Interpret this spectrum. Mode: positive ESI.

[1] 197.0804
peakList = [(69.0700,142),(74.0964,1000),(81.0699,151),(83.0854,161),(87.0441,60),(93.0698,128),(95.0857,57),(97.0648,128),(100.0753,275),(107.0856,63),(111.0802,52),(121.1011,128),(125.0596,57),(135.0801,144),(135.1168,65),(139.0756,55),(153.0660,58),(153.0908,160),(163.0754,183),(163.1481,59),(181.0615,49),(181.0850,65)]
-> C10H13O4+; most likely C10H12O4 as [M+H]+. No structure assigned. RT = 54 s

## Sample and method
Organism or sample type: Equus quagga boehmi
Instrument: Q Exactive
Method: LC-MS/MS, Q Exactive, DDA
Material: feces
Extract: 50% methanol
Data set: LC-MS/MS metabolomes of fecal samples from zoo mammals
Tags: Feces
